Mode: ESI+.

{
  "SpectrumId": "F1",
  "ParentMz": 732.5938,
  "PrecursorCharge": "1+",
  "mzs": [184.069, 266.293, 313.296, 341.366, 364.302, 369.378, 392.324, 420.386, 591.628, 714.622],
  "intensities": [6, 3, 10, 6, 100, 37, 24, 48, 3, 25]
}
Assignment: Ion formula probably C41H83NO7P+. This scan alone may not settle the call. RT 1449 s.
Peaks:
- 364.302 = C26H38N+
- 420.386 = C27H50NO2+

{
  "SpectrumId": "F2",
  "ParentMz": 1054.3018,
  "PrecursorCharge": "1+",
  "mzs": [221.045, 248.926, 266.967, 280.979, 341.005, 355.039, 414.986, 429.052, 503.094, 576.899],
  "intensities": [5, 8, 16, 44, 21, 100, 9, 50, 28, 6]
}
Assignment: Likely siloxane background ion. This scan alone may not settle the call. RT 1519 s.

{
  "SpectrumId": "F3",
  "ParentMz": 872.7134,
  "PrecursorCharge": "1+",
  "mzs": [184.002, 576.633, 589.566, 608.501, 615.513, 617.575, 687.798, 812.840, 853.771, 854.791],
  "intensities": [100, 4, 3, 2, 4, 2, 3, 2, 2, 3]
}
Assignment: Ion C50H99NO8P+, likely [M+H]+ of C50H98NO8P; structure open. Class: Glycerophospholipids. This scan alone may not settle the call. RT 1526 s.
Peaks:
- 184.002 = C3H7NO6P+

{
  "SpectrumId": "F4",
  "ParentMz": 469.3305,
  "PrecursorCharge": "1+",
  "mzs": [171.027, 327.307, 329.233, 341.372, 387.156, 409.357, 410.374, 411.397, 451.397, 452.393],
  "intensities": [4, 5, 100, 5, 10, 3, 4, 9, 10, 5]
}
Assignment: The ion is C28H46NaO4+. This scan alone may not settle the call. RT 1549 s.

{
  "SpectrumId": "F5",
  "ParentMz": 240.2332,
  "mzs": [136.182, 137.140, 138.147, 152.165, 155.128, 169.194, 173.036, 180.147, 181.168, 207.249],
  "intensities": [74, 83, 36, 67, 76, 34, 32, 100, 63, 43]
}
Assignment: Ion formula probably C15H30NO+. This scan alone may not settle the call. Some main peaks are unassigned, so the spectrum may be mixed. RT 1592 s.

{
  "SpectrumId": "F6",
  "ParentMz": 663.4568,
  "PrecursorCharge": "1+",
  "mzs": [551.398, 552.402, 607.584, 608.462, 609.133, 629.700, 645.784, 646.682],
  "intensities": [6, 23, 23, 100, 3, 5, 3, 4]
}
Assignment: The ion is C42H64O4P+. This scan alone may not settle the call. Some main peaks are unassigned, so the spectrum may be mixed. RT 1623 s.

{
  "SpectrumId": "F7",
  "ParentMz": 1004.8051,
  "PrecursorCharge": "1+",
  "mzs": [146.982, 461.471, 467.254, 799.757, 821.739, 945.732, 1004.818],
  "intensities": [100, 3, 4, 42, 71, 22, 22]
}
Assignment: Ion C58H112NNaO8P+, likely [M+Na]+ of C58H112NO8P; structure open. Class: Glycerophospholipids. RT 1634 s.
Peaks:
- 146.982 = C2H5NaO4P+
- 467.254 = C23H41NaO6P+
- 945.732 = C55H103NaO8P+ (C3H9N lost)
- 1004.818 = C58H112NNaO8P+ (precursor)

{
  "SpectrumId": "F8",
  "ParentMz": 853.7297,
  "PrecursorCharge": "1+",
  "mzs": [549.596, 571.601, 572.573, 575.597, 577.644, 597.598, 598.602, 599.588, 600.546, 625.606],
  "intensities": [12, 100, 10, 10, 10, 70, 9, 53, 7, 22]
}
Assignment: The ion is C53H98NaO6+. This scan alone may not settle the call. RT 1671 s.

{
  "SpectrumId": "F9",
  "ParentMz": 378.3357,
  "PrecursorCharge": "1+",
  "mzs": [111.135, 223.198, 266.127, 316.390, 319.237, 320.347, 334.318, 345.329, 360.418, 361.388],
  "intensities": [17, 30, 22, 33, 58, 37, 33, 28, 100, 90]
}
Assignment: The ion is C22H45NNaO2+. This ion alone may not settle the call. Some main peaks are unassigned, so the spectrum may be mixed. RT 1687 s.

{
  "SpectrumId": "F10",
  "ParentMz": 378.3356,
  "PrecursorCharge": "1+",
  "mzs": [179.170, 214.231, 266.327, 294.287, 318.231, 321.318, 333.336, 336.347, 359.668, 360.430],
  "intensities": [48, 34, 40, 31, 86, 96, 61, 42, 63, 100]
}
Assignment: The ion is C22H45NNaO2+. This ion alone may not settle the call. Some main peaks are unassigned, so the spectrum may be mixed. RT 1733 s.

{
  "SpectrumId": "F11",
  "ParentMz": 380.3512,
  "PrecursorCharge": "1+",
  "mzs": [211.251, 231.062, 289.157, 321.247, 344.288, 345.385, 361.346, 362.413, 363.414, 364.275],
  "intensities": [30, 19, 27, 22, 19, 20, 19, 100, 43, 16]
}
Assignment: Ion formula probably C22H47NNaO2+. This ion alone may not settle the call. Some main peaks are unassigned, so the spectrum may be mixed. RT 1763 s.

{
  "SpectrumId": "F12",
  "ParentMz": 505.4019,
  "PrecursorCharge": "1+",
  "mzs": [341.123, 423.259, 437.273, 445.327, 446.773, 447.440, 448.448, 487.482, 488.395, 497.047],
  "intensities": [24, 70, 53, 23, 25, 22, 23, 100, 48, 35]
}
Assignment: Ion formula probably C30H53N2O4+. This scan alone may not settle the call. Some main peaks are unassigned, so the spectrum may be mixed. RT 1959 s.

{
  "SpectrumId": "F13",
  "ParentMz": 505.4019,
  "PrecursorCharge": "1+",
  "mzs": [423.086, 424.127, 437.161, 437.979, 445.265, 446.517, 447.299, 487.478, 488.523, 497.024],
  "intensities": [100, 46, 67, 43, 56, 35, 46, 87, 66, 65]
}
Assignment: Ion formula probably C30H53N2O4+. This scan alone may not settle the call. Some main peaks are unassigned, so the spectrum may be mixed. RT 2037 s.

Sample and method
Source: Homo sapiens
MS platform: LTQ Orbitrap Velos
Preparation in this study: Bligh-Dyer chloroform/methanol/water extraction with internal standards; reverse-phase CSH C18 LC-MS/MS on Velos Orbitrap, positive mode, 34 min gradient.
Sample metadata: material: cells; strain: HEK293T; time: 48 h
Study: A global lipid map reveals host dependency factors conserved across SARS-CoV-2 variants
